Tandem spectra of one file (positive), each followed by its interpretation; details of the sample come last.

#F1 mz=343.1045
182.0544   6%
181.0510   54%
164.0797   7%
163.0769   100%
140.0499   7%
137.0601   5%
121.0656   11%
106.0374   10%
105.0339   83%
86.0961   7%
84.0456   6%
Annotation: [M+H-H2O]+ of C15H20O10; a weak lead is COc1cc(C(=O)OCC2OC(O)C(O)C(O)C2O)cc(OC)c1O or something close to it. Confidence 0.50. Retention time: 205 s.
Possible structures for C15H20O10 [M+H-H2O]+ (probability): COc1cc(C(=O)OCC2OC(O)C(O)C(O)C2O)cc(OC)c1O (0.29) | Benzoic acid + 1O, 2MeO, O-Hex, COc1cc(C(=O)OC2OC(CO)C(O)C(O)C2O)cc(OC)c1O (0.08) | COc1cc(C(=O)OC2C(O)OC(CO)C(O)C2O)cc(OC)c1O (0.05) | COc1cc(C(=O)OC2C(O)C(O)OC(CO)C2O)cc(OC)c1O (in silico) (0.04) | other (0.54)
Assigned peaks: 105.0339 C7H5O+ | 121.0656 C8H9O+ | 137.0601 C8H9O2+ | 163.0769 C10H11O2+ | 181.0510 C9H9O4+

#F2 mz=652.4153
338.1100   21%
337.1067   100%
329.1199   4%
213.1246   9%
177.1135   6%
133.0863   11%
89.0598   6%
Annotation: Best ion formula, uncertain: C28H62NO15+. Retention time: 209 s.

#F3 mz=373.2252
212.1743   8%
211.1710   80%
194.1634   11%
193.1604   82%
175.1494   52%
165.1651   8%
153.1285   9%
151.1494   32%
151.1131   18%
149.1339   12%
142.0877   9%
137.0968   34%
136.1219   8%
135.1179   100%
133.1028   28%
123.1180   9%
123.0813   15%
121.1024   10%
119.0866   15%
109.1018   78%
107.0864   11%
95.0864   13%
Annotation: Ion C19H33O7+, likely [M+H]+ of C19H32O7; structure open. Class: Fatty Acyls. Confidence 0.97. Retention time: 214 s.
Possible structures for C19H32O7 [M+H]+ (probability): CC1=CC(=O)CC(C)(C)C1CCC(C)OC1OC(CO)C(O)C(O)C1O (0.12) | other (0.88)
Assigned peaks: 95.0864 C7H11+ | 107.0864 C8H11+ | 109.1018 C8H13+ | 119.0866 C9H11+ | 121.1024 C9H13+ | 123.0813 C8H11O+ | 123.1180 C9H15+ | 133.1028 C10H13+ | 135.1179 C10H15+ | 137.0968 C9H13O+ | 149.1339 C11H17+ | 151.1131 C10H15O+ | 151.1494 C11H19+ | 153.1285 C10H17O+ | 165.1651 C12H21+ | 175.1494 C13H19+ | 193.1604 C13H21O+ | 211.1710 C13H23O2+

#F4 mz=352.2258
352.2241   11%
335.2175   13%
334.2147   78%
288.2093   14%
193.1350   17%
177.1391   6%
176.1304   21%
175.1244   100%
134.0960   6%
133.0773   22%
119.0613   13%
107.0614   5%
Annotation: Ion C18H30N3O4+, likely [M+H]+ of C18H29N3O4; structure open. Class: Carboxylic acids and derivatives. A better scan would help confirm this. Confidence 0.80. Retention time: 214 s.
Assigned peaks: 107.0614 C6H7N2+ | 119.0613 C7H7N2+ | 133.0773 C8H9N2+ | 134.0960 C9H12N+ | 175.1244 C11H15N2+ | 177.1391 C11H17N2+ | 193.1350 C11H17N2O+ | 288.2093 C17H26N3O+ | 334.2147 C18H28N3O3+ | 352.2241 precursor

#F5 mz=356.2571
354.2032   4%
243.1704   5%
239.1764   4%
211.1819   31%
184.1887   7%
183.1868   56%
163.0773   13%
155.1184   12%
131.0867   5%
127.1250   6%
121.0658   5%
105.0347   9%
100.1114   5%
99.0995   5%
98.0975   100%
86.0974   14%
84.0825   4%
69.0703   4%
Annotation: Best ion formula, uncertain: C18H34N3O4+. Confidence 0.70. Retention time: 219 s.
Assigned peaks: 69.0703 C5H9+ | 84.0825 C5H10N+ | 86.0974 C5H12N+ | 98.0975 C6H12N+ | 100.1114 C6H14N+ | 105.0347 C7H5O+ | 121.0658 C8H9O+ | 131.0867 C10H11+ | 155.1184 C8H15N2O+ | 163.0773 C10H11O2+ | 183.1868 C11H23N2+ | 211.1819 C12H23N2O+ | 239.1764 C13H23N2O2+ | 243.1704 C12H23N2O3+

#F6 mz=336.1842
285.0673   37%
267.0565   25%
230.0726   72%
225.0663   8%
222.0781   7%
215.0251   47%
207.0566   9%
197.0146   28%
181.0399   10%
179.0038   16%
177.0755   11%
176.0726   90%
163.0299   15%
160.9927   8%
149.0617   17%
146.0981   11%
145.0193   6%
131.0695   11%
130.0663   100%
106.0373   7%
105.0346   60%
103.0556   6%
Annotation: Best ion formula, uncertain: C18H26NO5+. A better scan would help confirm this. Retention time: 222 s.

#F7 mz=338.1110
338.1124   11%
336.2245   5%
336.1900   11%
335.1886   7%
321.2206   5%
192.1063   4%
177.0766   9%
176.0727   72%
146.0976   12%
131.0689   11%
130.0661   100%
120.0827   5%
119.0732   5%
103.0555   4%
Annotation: Formula candidates: C14H22NNaO5P+ (83% of fragment height). Retention time: 232 s.

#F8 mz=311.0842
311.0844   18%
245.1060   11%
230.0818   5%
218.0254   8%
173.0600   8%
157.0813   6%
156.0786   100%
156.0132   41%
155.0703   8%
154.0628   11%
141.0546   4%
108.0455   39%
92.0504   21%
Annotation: [M+H]+ of C12H14N4O4S; best candidate, uncertain: Sulfadimethoxine, COc1cc(NS(=O)(=O)c2ccc(N)cc2)nc(OC)n1. A better scan would help confirm this. Confidence 0.62. Retention time: 233 s.
Possible structures for C12H14N4O4S [M+H]+ (probability): Sulfadimethoxine, COc1cc(NS(=O)(=O)c2ccc(N)cc2)nc(OC)n1 (0.62) | sulphamoprine, COc1cc(OC)nc(NS(=O)(=O)c2ccc(N)cc2)n1 (0.07) | Sulfadoxine, COc1ncnc(NS(=O)(=O)c2ccc(N)cc2)c1OC (0.04) | other (0.27)
Assigned peaks: 92.0504 C6H6N+ | 108.0455 C6H6NO+ | 141.0546 C7H9O3+ | 155.0703 C8H11O3+ | 156.0132 C6H6NO2S+ | 245.1060 C12H13N4O2+ | 311.0844 precursor

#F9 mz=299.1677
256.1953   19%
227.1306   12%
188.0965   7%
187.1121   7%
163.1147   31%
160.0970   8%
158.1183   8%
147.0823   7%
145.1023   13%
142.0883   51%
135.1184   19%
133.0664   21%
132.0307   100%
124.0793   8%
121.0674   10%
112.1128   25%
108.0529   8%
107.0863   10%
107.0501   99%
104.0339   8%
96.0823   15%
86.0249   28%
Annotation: Ion formula C19H23O3+; adduct and structure open. A better scan would help confirm this. Much of the strong signal is not assigned to this ion. Retention time: 237 s.

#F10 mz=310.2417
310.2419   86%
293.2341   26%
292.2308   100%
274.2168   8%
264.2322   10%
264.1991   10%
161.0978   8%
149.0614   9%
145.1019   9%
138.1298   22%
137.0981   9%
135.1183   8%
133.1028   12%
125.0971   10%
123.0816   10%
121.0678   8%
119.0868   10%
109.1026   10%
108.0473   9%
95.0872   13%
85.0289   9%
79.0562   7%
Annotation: Best ion formula, uncertain: C18H32NO3+. A better scan would help confirm this. Retention time: 247 s.

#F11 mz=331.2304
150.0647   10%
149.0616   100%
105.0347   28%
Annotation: [M+H]+ of C21H30O3; a weak lead is hydroxyprogesterone, CC(=O)C1(O)CCC2C3CCC4=CC(=O)CCC4(C)C3CCC21C or something close to it. Class: Steroids and steroid derivatives. A better scan would help confirm this. Confidence 0.52. Retention time: 251 s.
Possible structures for C21H30O3 [M+H]+ (probability): hydroxyprogesterone, CC(=O)C1(O)CCC2C3CCC4=CC(=O)CCC4(C)C3CCC21C (0.24) | 16alpha-hydroxyprogesterone, CC(=O)C1C(O)CC2C3CCC4=CC(=O)CCC4(C)C3CCC21C (0.18) | CC(=O)C1CCC2(O)C3CCC4=CC(=O)CCC4(C)C3CCC12C (0.04) | 15beta-Hydroxyprogesterone, CC(=O)C1CC(O)C2C3CCC4=CC(=O)CCC4(C)C3CCC12C (0.04) | 12b-hydroxy-pregn-4-en-3,20-dione, CC(=O)C1CCC2C3CCC4=CC(=O)CCC4(C)C3CC(O)C12C (0.03) | other (0.47)
Assigned peaks: 105.0347 C7H5O+ | 149.0616 C9H9O2+

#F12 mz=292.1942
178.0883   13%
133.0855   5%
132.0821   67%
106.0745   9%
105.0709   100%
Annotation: Ion C17H26NO3+, likely [M+H]+ of C17H25NO3; structure open. Confidence 0.77. Retention time: 253 s.
Assigned peaks: 105.0709 C8H9+ | 132.0821 C9H10N+ | 178.0883 C10H12NO2+

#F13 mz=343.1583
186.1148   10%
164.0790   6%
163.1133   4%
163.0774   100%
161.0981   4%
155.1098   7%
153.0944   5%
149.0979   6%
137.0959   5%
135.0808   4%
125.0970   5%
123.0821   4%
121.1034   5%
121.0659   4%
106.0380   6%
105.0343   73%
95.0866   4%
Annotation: [M+H]+ of C20H22O5; a weak lead is Di(propylene glycol) dibenzoate, CC(COCC(C)OC(=O)c1ccccc1)OC(=O)c1ccccc1 or something close to it. A better scan would help confirm this. Confidence 0.51. Retention time: 255 s.
Possible structures for C20H22O5 [M+H]+ (probability): Di(propylene glycol) dibenzoate, CC(COCC(C)OC(=O)c1ccccc1)OC(=O)c1ccccc1 (0.35) | 2-(2-benzoyloxypropoxy)propyl benzoate, CC(COC(=O)c1ccccc1)OCC(C)OC(=O)c1ccccc1 (0.20) | 3-(3-benzoyloxypropoxy)propyl benzoate, O=C(OCCCOCCCOC(=O)c1ccccc1)c1ccccc1 (0.11) | 3-(2-benzoyloxypropoxy)propyl benzoate, CC(COCCCOC(=O)c1ccccc1)OC(=O)c1ccccc1 (0.03) | other (0.31)
Assigned peaks: 95.0866 C7H11+ | 105.0343 C7H5O+ | 121.0659 C8H9O+ | 123.0821 C8H11O+ | 125.0970 C8H13O+ | 135.0808 C9H11O+ | 137.0959 C9H13O+ | 149.0979 C10H13O+ | 163.0774 C10H11O2+ | 163.1133 C11H15O+

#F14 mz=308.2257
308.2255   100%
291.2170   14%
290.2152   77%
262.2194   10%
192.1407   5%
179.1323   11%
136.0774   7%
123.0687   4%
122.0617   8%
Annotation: Ion C18H30NO3+, likely [M+H]+ of C18H29NO3; structure open. Retention time: 256 s.

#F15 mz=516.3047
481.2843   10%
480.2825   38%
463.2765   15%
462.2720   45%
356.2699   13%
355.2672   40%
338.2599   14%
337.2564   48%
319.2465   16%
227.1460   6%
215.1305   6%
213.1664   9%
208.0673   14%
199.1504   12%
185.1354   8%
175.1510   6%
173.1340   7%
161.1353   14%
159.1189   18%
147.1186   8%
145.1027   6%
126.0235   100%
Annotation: Likely taurohyocholic acid, CC(CCC(=O)NCCS(=O)(=O)O)C1CCC2C3C(O)C(O)C4CC(O)CCC4(C)C3CCC12C (C26H45NO7S, [M+H]+). Class: Steroids and steroid derivatives. Confidence 0.74. Retention time: 256 s.
Possible structures for C26H45NO7S [M+H]+ (probability): taurohyocholic acid, CC(CCC(=O)NCCS(=O)(=O)O)C1CCC2C3C(O)C(O)C4CC(O)CCC4(C)C3CCC12C (0.74) | other (0.26)
Assigned peaks: 126.0235 C2H8NO3S+ | 145.1027 C11H13+ | 147.1186 C11H15+ | 159.1189 C9H19S+ | 161.1353 C9H21S+ | 173.1340 C13H17+ | 175.1510 C10H23S+ | 185.1354 C11H21S+ | 227.1460 C13H23OS+ | 462.2720 C26H40NO4S+ | 480.2825 C26H42NO5S+

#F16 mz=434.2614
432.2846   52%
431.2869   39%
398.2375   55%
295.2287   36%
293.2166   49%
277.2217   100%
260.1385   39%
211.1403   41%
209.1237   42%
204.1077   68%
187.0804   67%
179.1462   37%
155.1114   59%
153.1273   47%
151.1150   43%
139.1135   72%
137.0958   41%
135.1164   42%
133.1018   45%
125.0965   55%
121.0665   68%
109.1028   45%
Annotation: Best ion formula, uncertain: C23H36N3O5+. A better scan would help confirm this. Confidence 0.73. Retention time: 258 s.
Assigned peaks: 109.1028 C8H13+ | 121.0665 C8H9O+ | 125.0965 C8H13O+ | 133.1018 C10H13+ | 135.1164 C10H15+ | 137.0958 C9H13O+ | 139.1135 C9H15O+ | 153.1273 C10H17O+ | 260.1385 C14H18N3O2+ | 295.2287 C18H31O3+

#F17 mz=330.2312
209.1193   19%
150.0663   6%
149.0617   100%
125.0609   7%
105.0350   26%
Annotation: Best ion formula, uncertain: C17H32NO5+. A better scan would help confirm this. Much of the strong signal is not assigned to this ion. Retention time: 260 s.

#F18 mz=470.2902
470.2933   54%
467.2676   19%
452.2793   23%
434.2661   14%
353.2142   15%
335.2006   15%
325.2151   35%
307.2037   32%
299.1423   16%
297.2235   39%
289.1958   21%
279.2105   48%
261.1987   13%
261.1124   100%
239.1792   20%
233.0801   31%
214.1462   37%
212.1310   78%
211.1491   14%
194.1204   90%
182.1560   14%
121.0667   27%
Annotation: Best ion formula, uncertain: C26H41NNaO5+. Another ion of the same compound would help confirm this. Confidence 0.74. Retention time: 266 s.
Assigned peaks: 182.1560 C11H20NO+ | 211.1491 C16H19+ | 214.1462 C11H20NO3+ | 297.2235 C21H29O+ | 307.2037 C20H28NaO+ | 353.2142 C23H29O3+ | 452.2793 C26H39NNaO4+

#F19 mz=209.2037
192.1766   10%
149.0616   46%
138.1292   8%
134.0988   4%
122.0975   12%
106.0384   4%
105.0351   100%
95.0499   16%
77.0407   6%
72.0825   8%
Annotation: Ion formula C13H25N2+; adduct and structure open. A better scan would help confirm this. Much of the strong signal is not assigned to this ion. Retention time: 267 s.

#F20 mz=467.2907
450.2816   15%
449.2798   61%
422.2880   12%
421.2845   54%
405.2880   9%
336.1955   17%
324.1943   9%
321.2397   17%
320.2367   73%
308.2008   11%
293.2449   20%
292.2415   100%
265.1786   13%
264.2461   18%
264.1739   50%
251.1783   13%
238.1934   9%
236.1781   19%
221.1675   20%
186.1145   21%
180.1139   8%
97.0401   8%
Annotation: Best ion formula, uncertain: C23H39N4O6+. Confidence 0.56. Retention time: 270 s.
Assigned peaks: 97.0401 C4H5N2O+ | 180.1139 C9H14N3O+ | 186.1145 C9H16NO3+ | 221.1675 C13H21N2O+ | 264.1739 C14H22N3O2+ | 264.2461 C16H30N3+ | 292.2415 C17H30N3O+ | 308.2008 C21H26NO+ | 320.2367 C18H30N3O2+ | 405.2880 C22H37N4O3+ | 421.2845 C22H37N4O4+ | 449.2798 C23H37N4O5+

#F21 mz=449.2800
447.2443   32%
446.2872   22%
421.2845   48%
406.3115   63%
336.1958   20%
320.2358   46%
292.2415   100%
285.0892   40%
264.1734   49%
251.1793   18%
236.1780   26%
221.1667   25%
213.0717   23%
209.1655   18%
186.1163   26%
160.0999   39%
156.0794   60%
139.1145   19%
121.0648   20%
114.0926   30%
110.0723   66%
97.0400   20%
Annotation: Best ion formula, uncertain: C23H37N4O5+. A better scan would help confirm this. Confidence 0.74. Retention time: 271 s.
Assigned peaks: 97.0400 C4H5N2O+ | 110.0723 C5H8N3+ | 114.0926 C6H12NO+ | 121.0648 C8H9O+ | 156.0794 C11H10N+ | 209.1655 C12H21N2O+ | 213.0717 C17H9+ | 221.1667 C13H21N2O+ | 251.1793 C19H23+ | 264.1734 C14H22N3O2+ | 292.2415 C17H30N3O+ | 320.2358 C18H30N3O2+ | 421.2845 C22H37N4O4+

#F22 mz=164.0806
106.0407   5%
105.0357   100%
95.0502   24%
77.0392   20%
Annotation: Best ion formula, uncertain: C10H11O2+. The selected precursor is its M+1 isotope peak. Retention time: 274 s.

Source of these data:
Organism: Homo sapiens
Instrument: maXis
Preparation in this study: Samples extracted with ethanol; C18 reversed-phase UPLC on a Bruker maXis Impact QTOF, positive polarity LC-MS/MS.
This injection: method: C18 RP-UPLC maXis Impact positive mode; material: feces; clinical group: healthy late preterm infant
